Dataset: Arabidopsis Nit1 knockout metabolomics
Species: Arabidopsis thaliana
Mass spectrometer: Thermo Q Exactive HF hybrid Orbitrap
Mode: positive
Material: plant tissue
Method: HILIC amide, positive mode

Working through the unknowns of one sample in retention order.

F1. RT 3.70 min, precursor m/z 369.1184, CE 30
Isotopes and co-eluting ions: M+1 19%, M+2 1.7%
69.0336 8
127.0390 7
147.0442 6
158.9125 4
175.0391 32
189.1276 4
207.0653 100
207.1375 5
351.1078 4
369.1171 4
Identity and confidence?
Tentatively Sinapoylhexoside, COc1cc(C=CC(=O)OC2OC(CO)C(O)C(O)C2O)cc(OC)c1O or a related isomer (C17H22O10, [M+H-H2O]+). Class: Cinnamic acids and derivatives. (p = 0.65).
Ranked candidates for C17H22O10 [M+H-H2O]+: 0.28 Sinapoylhexoside, COc1cc(C=CC(=O)OC2OC(CO)C(O)C(O)C2O)cc(OC)c1O; 0.07 COc1cc(C=CC(=O)OC(C=O)C(O)C(O)C(O)CO)cc(OC)c1O; 0.03 COc1cc(C=CC(=O)OC2C(O)OC(CO)C(O)C2O)cc(OC)c1O (in silico); 0.62 something else
Peak assignments: 69.0336 C4H5O+; 127.0390 C6H7O3+; 147.0442 C9H7O2+; 175.0391 C10H7O3+; 189.1276 C13H17O+; 207.0653 C11H11O4+; 207.1375 C13H19O2+; 369.1171 precursor

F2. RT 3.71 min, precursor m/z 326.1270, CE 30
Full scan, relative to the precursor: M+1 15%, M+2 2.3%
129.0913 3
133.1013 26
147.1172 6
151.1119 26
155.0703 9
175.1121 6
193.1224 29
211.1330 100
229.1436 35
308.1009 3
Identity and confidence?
Likely formula C12H20O7S ([M+NH4]+, ion C12H24NO7S+). Much of the strong signal is not assigned to this ion.

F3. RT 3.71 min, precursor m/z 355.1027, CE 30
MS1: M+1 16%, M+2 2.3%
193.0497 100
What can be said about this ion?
Likely formula C16H18O9 ([M+H]+, ion C16H19O9+). Class: Coumarins and derivatives. (p = 0.99).
Ranked candidates for C16H18O9 [M+H]+: 0.30 Scopolin, COc1cc2ccc(=O)oc2cc1OC1OC(CO)C(O)C(O)C1O; 0.10 Magnolioside, COc1cc2oc(=O)ccc2cc1OC1OC(CO)C(O)C(O)C1O; 0.60 something else
Peak assignments: 193.0497 C10H9O4+

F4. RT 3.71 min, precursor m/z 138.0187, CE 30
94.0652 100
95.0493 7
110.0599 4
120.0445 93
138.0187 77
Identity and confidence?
Formula: undetermined. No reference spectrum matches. The spectrum may be mixed.

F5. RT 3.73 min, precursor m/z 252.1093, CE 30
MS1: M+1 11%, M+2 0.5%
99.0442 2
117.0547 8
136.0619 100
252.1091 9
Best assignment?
Tentatively Deoxyadenosine, Nc1ncnc2c1ncn2C1CC(O)C(CO)O1 (C10H13N5O3, [M+H]+). (p = 0.56).
Ranked candidates for C10H13N5O3 [M+H]+: 0.56 Deoxyadenosine, Nc1ncnc2c1ncn2C1CC(O)C(CO)O1; 0.05 5'-deoxyadenosine, CC1OC(n2cnc3c(N)ncnc32)C(O)C1O; 0.39 something else
Peak assignments: 117.0547 C5H9O3+; 136.0619 C5H6N5+; 252.1091 precursor

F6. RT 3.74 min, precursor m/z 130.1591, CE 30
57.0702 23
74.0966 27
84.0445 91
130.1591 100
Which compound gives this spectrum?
The ion is C8H20N+. The spectrum may be mixed.

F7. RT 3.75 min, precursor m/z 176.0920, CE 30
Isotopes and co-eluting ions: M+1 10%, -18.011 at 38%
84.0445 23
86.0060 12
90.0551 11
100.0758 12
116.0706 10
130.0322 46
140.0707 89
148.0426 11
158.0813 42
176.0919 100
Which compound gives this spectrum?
Likely formula C7H13NO4 ([M+H]+, ion C7H14NO4+). (p = 0.83).
Peak assignments: 84.0445 C4H6NO+ (C3H8O3 lost); 90.0551 C3H8NO2+ (C4H6O2 lost); 100.0758 C5H10NO+ (C2H4O3 lost); 116.0706 C5H10NO2+ (C2H4O2 lost); 140.0707 C7H10NO2+ (2 H2O lost); 158.0813 C7H12NO3+ (H2O lost); 176.0919 precursor

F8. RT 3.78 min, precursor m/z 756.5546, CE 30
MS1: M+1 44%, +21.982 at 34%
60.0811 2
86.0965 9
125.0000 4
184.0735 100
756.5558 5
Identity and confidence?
Likely formula C42H78NO8P ([M+H]+, ion C42H79NO8P+). Class: Glycerophospholipids. (p = 0.93).
Peak assignments: 86.0965 C5H12N+; 184.0735 C5H15NO4P+; 756.5558 precursor

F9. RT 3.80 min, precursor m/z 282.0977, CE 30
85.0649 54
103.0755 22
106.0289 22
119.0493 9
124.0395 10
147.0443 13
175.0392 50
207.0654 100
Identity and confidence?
Tentatively COc1cc(C=CC(=O)NCC(=O)O)cc(OC)c1O or a related isomer (C13H15NO6, [M+H]+). (p = 0.51) The spectrum may be mixed.
Ranked candidates for C13H15NO6 [M+H]+: 0.41 COc1cc(C=CC(=O)NCC(=O)O)cc(OC)c1O; 0.07 COc1cc(C=CC(=O)O)cc(OC)c1OC(=O)CN (in silico); 0.52 something else
Peak assignments: 85.0649 C5H9O+; 103.0755 C5H11O2+; 106.0289 C6H4NO+; 119.0493 C8H7O+; 124.0395 C6H6NO2+; 147.0443 C9H7O2+; 175.0392 C10H7O3+; 207.0654 C11H11O4+ (C2H5NO2 lost)

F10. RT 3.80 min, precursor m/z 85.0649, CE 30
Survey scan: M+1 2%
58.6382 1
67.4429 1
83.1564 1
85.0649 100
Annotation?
The ion is C5H9O+. A better scan would help confirm this.

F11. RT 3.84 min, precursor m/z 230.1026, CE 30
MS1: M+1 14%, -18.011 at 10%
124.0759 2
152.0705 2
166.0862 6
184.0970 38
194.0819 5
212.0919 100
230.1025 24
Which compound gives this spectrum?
Likely 1-(4-carboxybutanoyl)pyrrolidine-2-carboxylic acid, O=C(O)CCCC(=O)N1CCCC1C(=O)O (C10H15NO5, [M+H]+). Class: Carboxylic acids and derivatives. (p = 0.70).
Ranked candidates for C10H15NO5 [M+H]+: 0.70 1-(4-carboxybutanoyl)pyrrolidine-2-carboxylic acid, O=C(O)CCCC(=O)N1CCCC1C(=O)O; 0.03 1-[(3R)-3-carboxybutanoyl]pyrrolidine-2-carboxylic acid, CC(CC(=O)N1CCCC1C(=O)O)C(=O)O; 0.27 something else
Peak assignments: 166.0862 C9H12NO2+ (CH2O2 + H2O lost); 184.0970 C9H14NO3+ (CH2O2 lost); 194.0819 C10H12NO3+ (2 H2O lost); 212.0919 C10H14NO4+ (H2O lost); 230.1025 precursor

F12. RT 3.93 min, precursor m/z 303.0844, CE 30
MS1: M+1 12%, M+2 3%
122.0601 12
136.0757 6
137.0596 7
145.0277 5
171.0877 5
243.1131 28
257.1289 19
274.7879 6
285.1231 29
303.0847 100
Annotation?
The ion is C11H20KO7+. Another ion of the same compound would help confirm this.

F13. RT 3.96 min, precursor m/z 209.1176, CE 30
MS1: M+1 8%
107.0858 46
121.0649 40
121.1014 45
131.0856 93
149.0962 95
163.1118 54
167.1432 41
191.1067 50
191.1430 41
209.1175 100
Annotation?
The ion is C12H17O3+. (p = 1.00).
Peak assignments: 107.0858 C8H11+; 121.0649 C8H9O+ (C4H8O2 lost); 121.1014 C9H13+ (C3H4O3 lost); 131.0856 C10H11+ (C2H6O3 lost); 149.0962 C10H13O+ (C2H4O2 lost); 163.1118 C11H15O+ (CH2O2 lost); 191.1067 C12H15O2+ (H2O lost); 209.1175 precursor

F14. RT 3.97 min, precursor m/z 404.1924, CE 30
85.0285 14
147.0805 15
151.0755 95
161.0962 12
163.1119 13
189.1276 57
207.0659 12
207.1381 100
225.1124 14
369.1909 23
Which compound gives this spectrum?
Likely formula C18H26O9 ([M+NH4]+, ion C18H30NO9+). (p = 0.86) The spectrum may be mixed.
Peak assignments: 85.0285 C4H5O2+; 147.0805 C10H11O+; 151.0755 C9H11O2+; 161.0962 C11H13O+; 163.1119 C11H15O+; 189.1276 C13H17O+; 207.0659 C11H11O4+; 207.1381 C13H19O2+; 225.1124 C12H17O4+

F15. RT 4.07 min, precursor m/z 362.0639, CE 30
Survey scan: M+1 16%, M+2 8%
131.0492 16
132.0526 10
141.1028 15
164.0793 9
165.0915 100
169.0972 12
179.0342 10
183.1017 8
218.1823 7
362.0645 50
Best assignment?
Low-mass fragments fit 169.0972 C8H13N2O2+, 165.0915 C10H13O2+, 141.1028 C7H13N2O+. Formula: undetermined. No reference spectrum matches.

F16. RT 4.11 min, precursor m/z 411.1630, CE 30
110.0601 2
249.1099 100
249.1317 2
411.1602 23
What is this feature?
Best ion formula, uncertain: C18H28NaO9+. (p = 0.60) The spectrum may be mixed.
Peak assignments: 249.1099 C12H18NaO4+; 411.1602 precursor

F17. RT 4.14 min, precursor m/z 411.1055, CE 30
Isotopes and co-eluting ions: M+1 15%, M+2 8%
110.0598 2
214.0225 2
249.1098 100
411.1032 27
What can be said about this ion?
Best ion formula, uncertain: C20H20NaO8+. A better scan would help confirm this.

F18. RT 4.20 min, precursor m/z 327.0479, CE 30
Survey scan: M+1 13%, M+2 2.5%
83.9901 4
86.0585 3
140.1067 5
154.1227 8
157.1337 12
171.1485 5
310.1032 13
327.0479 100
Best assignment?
The ion is C12H16KO8+. Another ion of the same compound would help confirm this.

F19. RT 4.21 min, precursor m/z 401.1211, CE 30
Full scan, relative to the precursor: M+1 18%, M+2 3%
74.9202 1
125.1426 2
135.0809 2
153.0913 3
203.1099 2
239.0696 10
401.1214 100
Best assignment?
The ion is C16H26KO9+. Another ion of the same compound would help confirm this.

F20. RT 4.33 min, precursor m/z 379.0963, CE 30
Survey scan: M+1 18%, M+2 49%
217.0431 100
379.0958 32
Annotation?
Best ion formula, uncertain: C17H19N2O6S+. (p = 0.67).
Ranked candidates for C17H18N2O6S [M+H]+: 0.20 Hydroxycamalexin-O-hexoside, OCC1OC(Oc2ccc3[nH]cc(-c4nccs4)c3c2)C(O)C(O)C1O; 0.05 Cc1cc(-c2ccco2)c(C#N)c(=S)n1C1OC(CO)C(O)C(O)C1O; 0.75 something else
Peak assignments: 217.0431 C11H9N2OS+; 379.0958 precursor

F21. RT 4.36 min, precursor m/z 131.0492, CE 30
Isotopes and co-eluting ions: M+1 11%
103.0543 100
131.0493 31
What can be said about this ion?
The ion is C9H7O+. A better scan would help confirm this. (p = 0.98).
Peak assignments: 103.0543 C8H7+ (CO lost); 131.0493 precursor

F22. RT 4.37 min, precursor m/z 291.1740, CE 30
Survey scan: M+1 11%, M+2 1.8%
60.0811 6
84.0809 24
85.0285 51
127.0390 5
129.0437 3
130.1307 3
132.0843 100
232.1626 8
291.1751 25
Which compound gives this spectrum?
Likely formula C13H26N2O3S ([M+H]+, ion C13H27N2O3S+). Class: Carboxylic acids and derivatives. A better scan would help confirm this. (p = 0.93).
Peak assignments: 60.0811 C3H10N+; 84.0809 C5H10N+; 85.0285 C4H5O2+; 127.0390 C6H7O3+; 132.0843 C6H14NS+; 291.1751 precursor

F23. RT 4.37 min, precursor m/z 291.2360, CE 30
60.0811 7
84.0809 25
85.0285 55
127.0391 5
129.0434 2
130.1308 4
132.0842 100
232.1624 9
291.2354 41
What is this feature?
Low-mass fragments fit 85.0285 C4H5O2+, 84.0809 C5H10N+, 60.0811 C3H10N+. Possible markers: 85.0285 (the acylcarnitine marker), 84.0809 (lysine or pipecolate immonium). Formula: undetermined. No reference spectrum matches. The spectrum may be mixed.

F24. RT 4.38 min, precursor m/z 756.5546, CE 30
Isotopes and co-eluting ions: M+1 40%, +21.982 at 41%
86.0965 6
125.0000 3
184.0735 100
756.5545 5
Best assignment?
Likely formula C42H78NO8P ([M+H]+, ion C42H79NO8P+). Class: Glycerophospholipids. (p = 0.93).
Peak assignments: 86.0965 C5H12N+; 184.0735 C5H15NO4P+; 756.5545 precursor

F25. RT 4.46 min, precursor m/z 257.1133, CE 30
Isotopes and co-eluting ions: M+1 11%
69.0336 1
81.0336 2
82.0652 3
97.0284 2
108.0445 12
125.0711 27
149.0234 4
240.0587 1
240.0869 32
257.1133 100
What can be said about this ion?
Tentatively 1-(beta-Ribofuranosyl)-1,4-dihydronicotinamide, NC(=O)C1=CN(C2OC(CO)C(O)C2O)C=CC1 (C11H16N2O5, [M+H]+). (p = 0.59).
Ranked candidates for C11H16N2O5 [M+H]+: 0.59 1-(beta-Ribofuranosyl)-1,4-dihydronicotinamide, NC(=O)C1=CN(C2OC(CO)C(O)C2O)C=CC1; 0.03 NC(=O)C1=CN(C2(O)COC(CO)C2O)C=CC1; 0.38 something else
Peak assignments: 81.0336 C5H5O+; 82.0652 C5H8N+; 97.0284 C5H5O2+; 108.0445 C6H6NO+; 125.0711 C6H9N2O+; 149.0234 C8H5O3+; 240.0869 C11H14NO5+ (NH3 lost); 257.1133 precursor

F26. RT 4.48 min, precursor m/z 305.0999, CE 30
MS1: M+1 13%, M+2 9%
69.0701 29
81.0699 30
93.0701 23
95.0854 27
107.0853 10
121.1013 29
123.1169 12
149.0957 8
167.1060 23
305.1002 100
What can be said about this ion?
Likely formula C14H18O6 ([M+Na]+, ion C14H18NaO6+). A better scan would help confirm this. (p = 0.72).
Peak assignments: 69.0701 C5H9+; 81.0699 C6H9+; 93.0701 C7H9+; 95.0854 C7H11+; 107.0853 C8H11+; 121.1013 C9H13+; 123.1169 C9H15+; 149.0957 C10H13O+; 167.1060 C10H15O2+; 305.1002 precursor

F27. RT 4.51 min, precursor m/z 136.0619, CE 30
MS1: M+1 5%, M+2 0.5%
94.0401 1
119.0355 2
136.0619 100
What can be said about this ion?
The ion is C5H6N5+. (p = 1.00).
Peak assignments: 94.0401 C4H4N3+ (CH2N2 lost); 119.0355 C5H3N4+ (NH3 lost); 136.0619 precursor

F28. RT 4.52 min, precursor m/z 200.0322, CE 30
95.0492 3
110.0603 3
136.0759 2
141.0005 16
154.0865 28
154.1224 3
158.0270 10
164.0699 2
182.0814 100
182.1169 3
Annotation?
The ion is C6H11KNO4+. Another ion of the same compound would help confirm this. Much of the strong signal is not assigned to this ion.

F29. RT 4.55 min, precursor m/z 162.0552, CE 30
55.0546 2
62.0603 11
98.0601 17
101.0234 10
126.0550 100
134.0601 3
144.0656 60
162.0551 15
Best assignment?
The ion is C9H8NO2+. The spectrum may be mixed.

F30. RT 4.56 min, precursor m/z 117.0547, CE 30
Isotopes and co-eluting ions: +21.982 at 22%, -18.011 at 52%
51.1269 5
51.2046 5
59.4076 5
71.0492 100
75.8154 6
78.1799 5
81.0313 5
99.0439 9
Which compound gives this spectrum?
Likely formula C5H8O3 ([M+H]+, ion C5H9O3+). (p = 0.92).
Ranked candidates for C5H8O3 [M+H]+: 0.41 Levulinic acid, CC(=O)CCC(=O)O; 0.05 4-hydroxypent-2-enoic acid, CC(O)C=CC(=O)O; 0.04 4-methyloxetane-2-carboxylic acid, CC1CC(C(=O)O)O1; 0.50 something else
Peak assignments: 71.0492 C4H7O+ (CH2O2 lost); 99.0439 C5H7O2+ (H2O lost)
